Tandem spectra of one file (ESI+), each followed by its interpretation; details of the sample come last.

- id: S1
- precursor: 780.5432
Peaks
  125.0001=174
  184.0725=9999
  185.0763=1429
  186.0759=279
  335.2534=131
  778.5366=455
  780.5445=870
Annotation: Likely formula C44H78NO8P ([M+H]+, ion C44H79NO8P+). Class: Glycerophospholipids. This scan alone may not settle the call. Estimated probability 0.73. Observed at 3.6 min. CE 20.
Fragment ions: 184.0725 C5H15NO4P+

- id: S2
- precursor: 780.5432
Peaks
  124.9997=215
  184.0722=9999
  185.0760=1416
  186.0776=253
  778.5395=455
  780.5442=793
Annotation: Likely formula C44H78NO8P ([M+H]+, ion C44H79NO8P+). Class: Glycerophospholipids. This scan alone may not settle the call. Estimated probability 0.73. Observed at 3.7 min. CE 20.
Fragment ions: 184.0722 C5H15NO4P+

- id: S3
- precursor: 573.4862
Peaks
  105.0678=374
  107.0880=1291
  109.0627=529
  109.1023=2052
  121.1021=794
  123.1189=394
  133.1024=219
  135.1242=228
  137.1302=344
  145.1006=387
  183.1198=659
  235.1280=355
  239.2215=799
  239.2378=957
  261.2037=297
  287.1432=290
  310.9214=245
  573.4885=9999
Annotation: Ion formula probably C37H65O4+. This scan alone may not settle the call. Observed at 3.7 min. CE 20.

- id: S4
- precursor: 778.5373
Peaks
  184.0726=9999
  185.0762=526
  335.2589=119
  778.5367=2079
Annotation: Likely formula C44H76NO8P ([M+H]+, ion C44H77NO8P+). Class: Glycerophospholipids. Estimated probability 0.82. Observed at 3.7 min. CE 20.
Fragment ions: 778.5367 C44H77NO8P+ (precursor); 184.0726 C5H15NO4P+

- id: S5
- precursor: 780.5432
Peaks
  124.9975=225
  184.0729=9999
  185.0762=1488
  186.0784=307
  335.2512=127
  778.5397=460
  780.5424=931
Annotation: Likely formula C44H78NO8P ([M+H]+, ion C44H79NO8P+). Class: Glycerophospholipids. This scan alone may not settle the call. Estimated probability 0.73. Observed at 3.7 min. CE 20.
Fragment ions: 184.0729 C5H15NO4P+

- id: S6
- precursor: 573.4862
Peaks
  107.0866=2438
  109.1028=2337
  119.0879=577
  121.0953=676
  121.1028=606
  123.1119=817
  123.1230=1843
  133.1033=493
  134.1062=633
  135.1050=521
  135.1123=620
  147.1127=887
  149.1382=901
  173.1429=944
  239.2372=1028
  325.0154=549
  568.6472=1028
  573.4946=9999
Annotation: Ion formula probably C37H65O4+. This scan alone may not settle the call. Observed at 3.7 min. CE 20.

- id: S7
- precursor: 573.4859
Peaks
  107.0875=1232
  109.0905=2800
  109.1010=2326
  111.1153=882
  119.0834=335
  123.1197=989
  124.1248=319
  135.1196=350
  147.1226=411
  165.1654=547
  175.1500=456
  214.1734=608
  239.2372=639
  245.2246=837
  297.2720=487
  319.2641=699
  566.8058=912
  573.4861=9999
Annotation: Ion formula probably C37H65O4+. This scan alone may not settle the call. Observed at 3.8 min. CE 20.

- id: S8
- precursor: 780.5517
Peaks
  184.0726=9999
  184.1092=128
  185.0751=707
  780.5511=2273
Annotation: Likely formula C44H78NO8P ([M+H]+, ion C44H79NO8P+). Class: Glycerophospholipids. Estimated probability 0.81. Observed at 3.8 min. CE 20.
Fragment ions: 780.5511 C44H79NO8P+ (precursor); 184.0726 C5H15NO4P+

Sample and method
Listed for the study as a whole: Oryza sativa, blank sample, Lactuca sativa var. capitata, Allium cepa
Instrument: Waters Xevo G2 Q-Tof
Sample metadata: organism: Cucumis melo var. makuwa; growth med: soil (promix and vermiculite); tissue: leaf, stem
Data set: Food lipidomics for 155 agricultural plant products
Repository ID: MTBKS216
